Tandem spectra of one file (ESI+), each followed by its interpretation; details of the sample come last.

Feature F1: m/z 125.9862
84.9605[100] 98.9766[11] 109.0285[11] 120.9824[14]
Reads as inorganic or metal-containing ion. Confidence 0.80. RT 118 s.

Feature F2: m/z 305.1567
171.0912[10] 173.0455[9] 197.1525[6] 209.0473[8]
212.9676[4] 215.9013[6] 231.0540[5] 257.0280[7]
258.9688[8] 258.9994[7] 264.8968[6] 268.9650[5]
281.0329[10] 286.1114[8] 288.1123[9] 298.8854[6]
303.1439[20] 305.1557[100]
Best ion formula, uncertain: C12H26NaO7+. This ion alone may not settle the call. RT 128 s.

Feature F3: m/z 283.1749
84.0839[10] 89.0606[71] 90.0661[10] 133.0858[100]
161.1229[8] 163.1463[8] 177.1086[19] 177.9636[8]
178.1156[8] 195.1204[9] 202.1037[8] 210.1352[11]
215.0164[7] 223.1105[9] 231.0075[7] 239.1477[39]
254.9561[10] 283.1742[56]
Tentatively Hexaethylene glycol, OCCOCCOCCOCCOCCOCCO (C12H26O7, [M+H]+). A better scan would help confirm this. Confidence 0.54. RT 136 s.
Ranked candidates for C12H26O7 [M+H]+: Hexaethylene glycol, OCCOCCOCCOCCOCCOCCO: 0.54 | COC(COCCOCCOCCOCCO)OC: 0.03 | other: 0.43

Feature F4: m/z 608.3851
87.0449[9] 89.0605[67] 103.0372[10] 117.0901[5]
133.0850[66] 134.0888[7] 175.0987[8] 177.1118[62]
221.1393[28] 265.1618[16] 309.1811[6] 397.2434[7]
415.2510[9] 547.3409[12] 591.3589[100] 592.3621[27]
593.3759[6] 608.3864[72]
Losses from the precursor: NH3 to 591.3589. [M+NH4]+ of C26H54O14, probably HO-PEG13-OH, OCCOCCOCCOCCOCCOCCOCCOCCOCCOCCOCCOCCOCCO. Confidence 0.84. RT 155 s.
Ranked candidates for C26H54O14 [M+NH4]+: HO-PEG13-OH, OCCOCCOCCOCCOCCOCCOCCOCCOCCOCCOCCOCCOCCO: 0.84 | other: 0.16

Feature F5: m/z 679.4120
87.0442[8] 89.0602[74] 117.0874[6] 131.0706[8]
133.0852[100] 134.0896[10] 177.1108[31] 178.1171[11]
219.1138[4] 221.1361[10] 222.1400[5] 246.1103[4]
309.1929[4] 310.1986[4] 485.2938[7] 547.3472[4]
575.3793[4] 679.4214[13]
Tentatively HO-PEG15-OH, OCCOCCOCCOCCOCCOCCOCCOCCOCCOCCOCCOCCOCCOCCOCCO (C30H62O16, [M+H]+). Confidence 0.66. RT 160 s.
Ranked candidates for C30H62O16 [M+H]+: HO-PEG15-OH, OCCOCCOCCOCCOCCOCCOCCOCCOCCOCCOCCOCCOCCOCCOCCO: 0.66 | other: 0.34

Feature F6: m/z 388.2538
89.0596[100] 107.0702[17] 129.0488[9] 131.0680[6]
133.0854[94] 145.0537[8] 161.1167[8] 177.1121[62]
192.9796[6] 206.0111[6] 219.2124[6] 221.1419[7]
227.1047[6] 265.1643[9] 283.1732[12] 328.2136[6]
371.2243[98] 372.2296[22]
[M+NH4]+ of C16H34O9, probably Octaethylene glycol, OCCOCCOCCOCCOCCOCCOCCOCCO. A better scan would help confirm this. Confidence 0.78. RT 144 s.
Ranked candidates for C16H34O9 [M+NH4]+: Octaethylene glycol, OCCOCCOCCOCCOCCOCCOCCOCCO: 0.78 | other: 0.22

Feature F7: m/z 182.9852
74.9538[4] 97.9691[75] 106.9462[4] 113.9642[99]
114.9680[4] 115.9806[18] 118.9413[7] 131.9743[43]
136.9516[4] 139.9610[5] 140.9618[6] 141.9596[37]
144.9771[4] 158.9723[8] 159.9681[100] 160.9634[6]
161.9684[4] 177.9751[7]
Reads as inorganic or metal-containing ion. Confidence 0.80. RT 87 s.

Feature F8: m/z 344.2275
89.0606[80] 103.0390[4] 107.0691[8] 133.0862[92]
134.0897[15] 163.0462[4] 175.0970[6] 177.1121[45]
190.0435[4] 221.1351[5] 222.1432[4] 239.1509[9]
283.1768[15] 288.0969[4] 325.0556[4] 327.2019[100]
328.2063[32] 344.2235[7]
Losses from the precursor: NH3 to 327.2019. Tentatively heptaethylene glycol, OCCOCCOCCOCCOCCOCCOCCO (C14H30O8, [M+NH4]+). Confidence 0.52. RT 143 s.
Ranked candidates for C14H30O8 [M+NH4]+: heptaethylene glycol, OCCOCCOCCOCCOCCOCCOCCO: 0.52 | other: 0.48

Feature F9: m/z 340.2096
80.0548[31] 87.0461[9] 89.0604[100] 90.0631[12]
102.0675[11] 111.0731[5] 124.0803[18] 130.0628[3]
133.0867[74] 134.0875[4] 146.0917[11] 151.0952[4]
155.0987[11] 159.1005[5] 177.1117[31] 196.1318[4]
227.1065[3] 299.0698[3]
By mass alone: 146.0917 C5H12N3O2+, 133.0867 C6H13O3+, 89.0604 C4H9O2+. Possible markers: 133.0867 (polyethylene glycol unit), 89.0604 (polyethylene glycol unit). No confident formula. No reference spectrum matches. RT 159 s.

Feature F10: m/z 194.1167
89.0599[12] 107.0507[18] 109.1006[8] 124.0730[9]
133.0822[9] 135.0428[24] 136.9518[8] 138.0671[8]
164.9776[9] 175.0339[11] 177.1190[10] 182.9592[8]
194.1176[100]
Losses from the precursor: C3H9N to 135.0428. Best ion formula, uncertain: C11H16NO2+. RT 128 s.

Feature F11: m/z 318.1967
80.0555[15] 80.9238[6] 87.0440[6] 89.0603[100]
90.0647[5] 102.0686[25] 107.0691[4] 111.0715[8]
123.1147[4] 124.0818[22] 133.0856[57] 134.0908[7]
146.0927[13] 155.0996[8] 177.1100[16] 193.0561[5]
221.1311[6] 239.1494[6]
By mass alone: 89.0603 C4H9O2+, 87.0440 C4H7O2+. Possible markers: 89.0603 (polyethylene glycol unit). No confident formula. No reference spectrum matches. RT 158 s.

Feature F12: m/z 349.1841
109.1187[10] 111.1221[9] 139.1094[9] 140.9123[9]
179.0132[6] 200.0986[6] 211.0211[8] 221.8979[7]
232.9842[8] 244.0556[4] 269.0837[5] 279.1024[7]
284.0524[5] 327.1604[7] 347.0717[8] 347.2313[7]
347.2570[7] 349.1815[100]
Best ion formula, uncertain: C14H30NaO8+. This ion alone may not settle the call. RT 128 s.

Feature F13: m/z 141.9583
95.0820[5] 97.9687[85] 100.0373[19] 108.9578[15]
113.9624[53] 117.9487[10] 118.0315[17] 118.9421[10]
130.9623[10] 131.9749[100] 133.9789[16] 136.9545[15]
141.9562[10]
Reads as inorganic or metal-containing ion. Confidence 0.80. RT 102 s.

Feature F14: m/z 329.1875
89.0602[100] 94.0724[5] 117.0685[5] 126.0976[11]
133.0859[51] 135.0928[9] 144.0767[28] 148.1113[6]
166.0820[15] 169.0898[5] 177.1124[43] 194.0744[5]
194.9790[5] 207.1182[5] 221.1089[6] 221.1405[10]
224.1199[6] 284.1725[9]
By mass alone: 148.1113 C10H14N+, 89.0602 C4H9O2+. Possible markers: 89.0602 (polyethylene glycol unit). No confident formula. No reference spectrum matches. RT 158 s.

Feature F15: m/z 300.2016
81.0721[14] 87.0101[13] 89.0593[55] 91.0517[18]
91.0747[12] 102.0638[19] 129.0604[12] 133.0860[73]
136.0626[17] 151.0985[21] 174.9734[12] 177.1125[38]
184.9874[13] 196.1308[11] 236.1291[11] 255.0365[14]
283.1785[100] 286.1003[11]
Best ion formula, uncertain: C12H30NO7+. RT 137 s.

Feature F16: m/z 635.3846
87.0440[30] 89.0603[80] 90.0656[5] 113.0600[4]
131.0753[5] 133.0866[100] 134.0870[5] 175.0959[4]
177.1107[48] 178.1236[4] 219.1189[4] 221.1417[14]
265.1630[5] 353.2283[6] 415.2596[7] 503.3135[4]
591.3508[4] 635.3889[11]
Tentatively HO-PEG14-OH, OCCOCCOCCOCCOCCOCCOCCOCCOCCOCCOCCOCCOCCOCCO (C28H58O15, [M+H]+). A better scan would help confirm this. Confidence 0.63. RT 159 s.
Ranked candidates for C28H58O15 [M+H]+: HO-PEG14-OH, OCCOCCOCCOCCOCCOCCOCCOCCOCCOCCOCCOCCOCCOCCO: 0.63 | other: 0.37

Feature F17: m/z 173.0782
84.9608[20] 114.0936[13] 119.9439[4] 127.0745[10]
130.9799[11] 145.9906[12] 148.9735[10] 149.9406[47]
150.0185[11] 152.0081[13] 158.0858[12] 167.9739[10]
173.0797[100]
The ion is C6H14NaO4+. This ion alone may not settle the call. Much of the strong signal is not assigned to this ion. RT 99 s.

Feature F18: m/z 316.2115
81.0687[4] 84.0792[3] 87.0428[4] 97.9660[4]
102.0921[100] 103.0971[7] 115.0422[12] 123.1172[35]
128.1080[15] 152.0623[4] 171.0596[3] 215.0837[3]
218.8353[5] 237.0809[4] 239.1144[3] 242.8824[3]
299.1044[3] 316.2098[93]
Likely formula C16H29NO5 ([M+H]+, ion C16H30NO5+). A better scan would help confirm this. Confidence 0.74. RT 141 s.
Ranked candidates for C16H29NO5 [M+H]+: COC(=O)CCC(=O)OCCN1C(C)(C)CC(O)CC1(C)C: 0.23 | other: 0.77

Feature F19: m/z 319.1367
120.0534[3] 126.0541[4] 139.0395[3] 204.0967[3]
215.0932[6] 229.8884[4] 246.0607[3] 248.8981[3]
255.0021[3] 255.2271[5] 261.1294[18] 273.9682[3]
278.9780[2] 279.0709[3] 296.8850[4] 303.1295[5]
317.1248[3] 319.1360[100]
Best ion formula, uncertain: C12H24NaO8+. RT 134 s.

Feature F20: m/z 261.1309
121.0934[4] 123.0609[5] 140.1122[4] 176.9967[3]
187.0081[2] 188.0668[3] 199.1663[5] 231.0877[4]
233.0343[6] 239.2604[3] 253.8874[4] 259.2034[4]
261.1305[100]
Best ion formula, uncertain: C10H22NaO6+. This ion alone may not settle the call. RT 94 s.

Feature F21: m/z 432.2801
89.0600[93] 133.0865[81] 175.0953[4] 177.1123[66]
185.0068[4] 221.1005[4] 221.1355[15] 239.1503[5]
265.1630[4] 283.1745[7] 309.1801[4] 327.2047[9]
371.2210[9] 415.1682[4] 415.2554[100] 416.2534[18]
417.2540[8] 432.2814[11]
[M+NH4]+ of C18H38O10, probably Nonaethylene glycol, OCCOCCOCCOCCOCCOCCOCCOCCOCCO. Confidence 0.84. RT 146 s.
Ranked candidates for C18H38O10 [M+NH4]+: Nonaethylene glycol, OCCOCCOCCOCCOCCOCCOCCOCCOCCO: 0.84 | other: 0.16

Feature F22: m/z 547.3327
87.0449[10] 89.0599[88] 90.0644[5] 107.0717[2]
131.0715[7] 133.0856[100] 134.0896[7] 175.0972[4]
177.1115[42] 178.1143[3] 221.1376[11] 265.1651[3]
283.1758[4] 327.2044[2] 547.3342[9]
[M+H]+ of C24H50O13, probably dodecaethylene glycol, OCCOCCOCCOCCOCCOCCOCCOCCOCCOCCOCCOCCO. Confidence 0.71. RT 154 s.
Ranked candidates for C24H50O13 [M+H]+: dodecaethylene glycol, OCCOCCOCCOCCOCCOCCOCCOCCOCCOCCOCCOCCO: 0.71 | other: 0.29

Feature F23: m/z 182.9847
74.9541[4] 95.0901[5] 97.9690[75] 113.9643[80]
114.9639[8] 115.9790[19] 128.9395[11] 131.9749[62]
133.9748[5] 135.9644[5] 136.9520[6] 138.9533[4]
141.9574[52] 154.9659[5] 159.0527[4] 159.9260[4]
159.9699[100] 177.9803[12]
Reads as inorganic or metal-containing ion. Confidence 0.80. RT 112 s.

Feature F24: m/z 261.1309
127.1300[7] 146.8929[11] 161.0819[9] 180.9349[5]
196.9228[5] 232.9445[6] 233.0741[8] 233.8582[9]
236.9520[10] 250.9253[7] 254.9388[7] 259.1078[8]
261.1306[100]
Best ion formula, uncertain: C10H22NaO6+. This ion alone may not settle the call. RT 129 s.

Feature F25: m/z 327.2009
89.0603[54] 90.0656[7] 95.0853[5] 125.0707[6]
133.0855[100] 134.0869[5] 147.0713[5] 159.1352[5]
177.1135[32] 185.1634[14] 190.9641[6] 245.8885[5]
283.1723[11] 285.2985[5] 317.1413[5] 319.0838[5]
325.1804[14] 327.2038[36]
Tentatively heptaethylene glycol, OCCOCCOCCOCCOCCOCCOCCO (C14H30O8, [M+H]+). Confidence 0.61. RT 140 s.
Ranked candidates for C14H30O8 [M+H]+: heptaethylene glycol, OCCOCCOCCOCCOCCOCCOCCO: 0.61 | other: 0.39

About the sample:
Organism: Homo sapiens
MS platform: maXis
Study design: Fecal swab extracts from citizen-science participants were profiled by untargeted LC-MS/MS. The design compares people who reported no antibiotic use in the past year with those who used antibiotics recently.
Method: RP C18 LC-MS/MS positive, maXis qTOF
Material: feces (swab extract)
Extract: 90% ethanol
Data set: AMG 500 antibiotics 09222016
Tags: Fecal, American Gut, antibiotic
